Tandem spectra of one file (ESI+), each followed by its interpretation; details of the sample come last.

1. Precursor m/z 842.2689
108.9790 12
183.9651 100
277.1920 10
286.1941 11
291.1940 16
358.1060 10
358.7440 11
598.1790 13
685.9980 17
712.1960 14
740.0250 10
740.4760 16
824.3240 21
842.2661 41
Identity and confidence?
No confident match or formula. RT 1126 s.

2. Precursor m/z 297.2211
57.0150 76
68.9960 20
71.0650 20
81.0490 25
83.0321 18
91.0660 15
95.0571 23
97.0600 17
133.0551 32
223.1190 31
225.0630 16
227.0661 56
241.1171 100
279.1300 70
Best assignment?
Not annotated. RT 1127 s.

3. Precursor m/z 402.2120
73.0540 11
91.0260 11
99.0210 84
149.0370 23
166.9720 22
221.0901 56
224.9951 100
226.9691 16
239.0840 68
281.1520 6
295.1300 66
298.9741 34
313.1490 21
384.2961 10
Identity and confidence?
Reads as siloxane background ion. This scan alone may not settle the call. RT 1126 s.

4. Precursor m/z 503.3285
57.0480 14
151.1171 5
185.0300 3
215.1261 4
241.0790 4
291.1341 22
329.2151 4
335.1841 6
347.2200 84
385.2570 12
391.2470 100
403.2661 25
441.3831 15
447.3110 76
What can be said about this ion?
The ion is C30H48O4P+. This scan alone may not settle the call. Much of the strong signal is not assigned to this ion. RT 1125 s.

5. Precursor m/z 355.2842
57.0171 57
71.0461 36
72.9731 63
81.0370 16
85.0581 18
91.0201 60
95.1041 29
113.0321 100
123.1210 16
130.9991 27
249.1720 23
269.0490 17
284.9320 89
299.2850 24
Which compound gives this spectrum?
The ion is C21H39O4+. This scan alone may not settle the call. Much of the strong signal is not assigned to this ion. RT 1124 s.

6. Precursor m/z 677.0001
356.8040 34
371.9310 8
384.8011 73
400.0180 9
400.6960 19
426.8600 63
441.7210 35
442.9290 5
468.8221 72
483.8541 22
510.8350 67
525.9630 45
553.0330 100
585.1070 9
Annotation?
Reads as inorganic or metal-containing ion. RT 1126 s.

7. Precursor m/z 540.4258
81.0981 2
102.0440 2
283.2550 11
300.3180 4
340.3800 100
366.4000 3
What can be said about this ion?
The ion is C31H58NO6+. This scan alone may not settle the call. RT 1125 s.

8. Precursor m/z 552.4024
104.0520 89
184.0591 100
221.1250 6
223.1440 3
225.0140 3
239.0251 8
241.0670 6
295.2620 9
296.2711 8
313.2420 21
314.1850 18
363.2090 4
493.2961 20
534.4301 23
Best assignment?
The ion is C28H59NO7P+. This scan alone may not settle the call. RT 1127 s.

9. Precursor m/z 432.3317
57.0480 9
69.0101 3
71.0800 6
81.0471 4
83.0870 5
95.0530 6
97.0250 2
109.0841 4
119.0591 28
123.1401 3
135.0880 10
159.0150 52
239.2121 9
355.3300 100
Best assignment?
The ion is C23H46NO6+. This scan alone may not settle the call. RT 1126 s.

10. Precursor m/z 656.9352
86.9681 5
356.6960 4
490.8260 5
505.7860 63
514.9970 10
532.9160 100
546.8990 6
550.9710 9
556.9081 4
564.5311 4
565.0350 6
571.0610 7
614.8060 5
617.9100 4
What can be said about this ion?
Reads as inorganic or metal-containing ion. RT 1126 s.

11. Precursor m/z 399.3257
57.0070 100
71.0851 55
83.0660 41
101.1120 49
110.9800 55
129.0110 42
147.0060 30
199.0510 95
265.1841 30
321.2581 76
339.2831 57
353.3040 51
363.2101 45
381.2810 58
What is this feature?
Tentative composition C27H43O2+. Much of the strong signal is not assigned to this ion. RT 1124 s.

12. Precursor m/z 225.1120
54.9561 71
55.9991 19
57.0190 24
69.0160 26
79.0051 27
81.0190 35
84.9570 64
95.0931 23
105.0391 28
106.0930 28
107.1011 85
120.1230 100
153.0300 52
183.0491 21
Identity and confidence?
Tentative composition C12H17O4+. This scan alone may not settle the call. Much of the strong signal is not assigned to this ion. RT 1125 s.

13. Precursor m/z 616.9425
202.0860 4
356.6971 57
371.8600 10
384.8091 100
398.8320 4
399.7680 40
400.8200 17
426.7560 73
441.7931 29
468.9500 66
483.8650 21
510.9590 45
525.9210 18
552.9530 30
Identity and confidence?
Reads as inorganic or metal-containing ion. RT 1124 s.

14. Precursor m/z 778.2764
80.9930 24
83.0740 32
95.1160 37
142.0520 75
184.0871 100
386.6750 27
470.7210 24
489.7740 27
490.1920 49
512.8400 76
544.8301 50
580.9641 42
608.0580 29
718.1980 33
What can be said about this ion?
Tentative composition C33H48NO20+. Much of the strong signal is not assigned to this ion. RT 1124 s.

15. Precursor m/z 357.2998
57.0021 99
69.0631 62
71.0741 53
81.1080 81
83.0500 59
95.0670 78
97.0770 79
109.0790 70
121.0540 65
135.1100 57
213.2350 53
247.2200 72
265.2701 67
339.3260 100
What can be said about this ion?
Tentative composition C21H41O4+. This scan alone may not settle the call. Much of the strong signal is not assigned to this ion. RT 1128 s.

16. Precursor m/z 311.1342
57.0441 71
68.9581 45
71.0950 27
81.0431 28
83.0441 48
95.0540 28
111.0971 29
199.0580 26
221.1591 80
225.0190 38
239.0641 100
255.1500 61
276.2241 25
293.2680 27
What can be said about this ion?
Reads as siloxane background ion. This scan alone may not settle the call. RT 1128 s.

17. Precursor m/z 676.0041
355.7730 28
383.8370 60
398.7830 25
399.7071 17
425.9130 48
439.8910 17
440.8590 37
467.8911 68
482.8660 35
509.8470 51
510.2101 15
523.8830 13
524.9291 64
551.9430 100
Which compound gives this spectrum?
Reads as inorganic or metal-containing ion. RT 1124 s.

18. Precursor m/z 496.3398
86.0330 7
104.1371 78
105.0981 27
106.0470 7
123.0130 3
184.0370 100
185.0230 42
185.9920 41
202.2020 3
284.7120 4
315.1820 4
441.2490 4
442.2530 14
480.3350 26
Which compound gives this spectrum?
Tentative composition C24H51NO7P+. RT 1125 s.

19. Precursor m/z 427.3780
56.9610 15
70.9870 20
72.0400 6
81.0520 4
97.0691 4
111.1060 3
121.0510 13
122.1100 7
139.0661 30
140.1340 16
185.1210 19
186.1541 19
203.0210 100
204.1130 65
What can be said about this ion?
The ion is C26H51O4+. This scan alone may not settle the call. Much of the strong signal is not assigned to this ion. RT 1125 s.

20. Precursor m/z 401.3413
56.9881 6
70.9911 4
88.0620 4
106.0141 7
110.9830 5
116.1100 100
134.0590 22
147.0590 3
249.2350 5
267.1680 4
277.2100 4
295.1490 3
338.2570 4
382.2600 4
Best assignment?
The ion is C27H45O2+. This scan alone may not settle the call. Much of the strong signal is not assigned to this ion. RT 1126 s.

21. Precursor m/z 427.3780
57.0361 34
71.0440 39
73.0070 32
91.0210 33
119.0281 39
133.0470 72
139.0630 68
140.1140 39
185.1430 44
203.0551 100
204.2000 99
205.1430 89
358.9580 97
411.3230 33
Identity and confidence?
The ion is C26H51O4+. This scan alone may not settle the call. Much of the strong signal is not assigned to this ion. RT 1126 s.

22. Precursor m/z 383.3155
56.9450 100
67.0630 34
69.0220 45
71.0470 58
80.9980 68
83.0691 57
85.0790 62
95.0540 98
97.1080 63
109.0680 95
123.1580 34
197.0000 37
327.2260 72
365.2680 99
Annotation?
The ion is C23H43O4+. This scan alone may not settle the call. RT 1125 s.

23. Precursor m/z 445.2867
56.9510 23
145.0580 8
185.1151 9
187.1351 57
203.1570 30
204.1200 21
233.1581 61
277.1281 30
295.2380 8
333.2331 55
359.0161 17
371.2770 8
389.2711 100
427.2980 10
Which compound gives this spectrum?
Unknown. RT 1127 s.

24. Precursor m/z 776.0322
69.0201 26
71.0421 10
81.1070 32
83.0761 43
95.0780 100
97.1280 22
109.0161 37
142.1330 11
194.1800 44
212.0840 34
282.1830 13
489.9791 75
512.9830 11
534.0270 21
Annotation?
No annotation. RT 1127 s.

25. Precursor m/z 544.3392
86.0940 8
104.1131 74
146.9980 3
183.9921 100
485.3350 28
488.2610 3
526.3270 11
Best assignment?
Precursor loses H2O to 526.3270. A weak lead: LPC 20:4, C28H50NO7P, [M+H]+. This scan alone may not settle the call. RT 1127 s.

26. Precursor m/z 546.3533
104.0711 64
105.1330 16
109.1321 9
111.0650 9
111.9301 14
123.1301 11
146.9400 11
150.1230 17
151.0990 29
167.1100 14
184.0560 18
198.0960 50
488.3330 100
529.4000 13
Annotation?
The ion is C26H54NNaO7P+. This scan alone may not settle the call. Much of the strong signal is not assigned to this ion. RT 1125 s.

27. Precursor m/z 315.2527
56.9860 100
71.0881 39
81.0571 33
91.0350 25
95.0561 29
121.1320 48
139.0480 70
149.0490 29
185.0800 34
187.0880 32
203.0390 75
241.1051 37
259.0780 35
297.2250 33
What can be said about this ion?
The ion is C18H35O4+. This scan alone may not settle the call. Much of the strong signal is not assigned to this ion. RT 1127 s.

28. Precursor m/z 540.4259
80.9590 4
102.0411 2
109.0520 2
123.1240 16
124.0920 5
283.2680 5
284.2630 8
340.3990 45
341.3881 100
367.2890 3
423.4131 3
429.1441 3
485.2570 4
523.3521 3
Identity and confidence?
The ion is C31H58NO6+. This scan alone may not settle the call. RT 1126 s.

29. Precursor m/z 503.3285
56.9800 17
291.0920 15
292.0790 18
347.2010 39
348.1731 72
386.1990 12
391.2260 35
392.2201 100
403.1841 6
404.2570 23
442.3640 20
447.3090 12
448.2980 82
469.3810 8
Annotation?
The ion is C30H48O4P+. This scan alone may not settle the call. Much of the strong signal is not assigned to this ion. RT 1126 s.

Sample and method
Organism or sample type: Homo sapiens
Acquired on: Orbitrap Eclipse
Material: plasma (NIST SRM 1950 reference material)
Method: MS/MS in quadrupole linear ion trap
Project: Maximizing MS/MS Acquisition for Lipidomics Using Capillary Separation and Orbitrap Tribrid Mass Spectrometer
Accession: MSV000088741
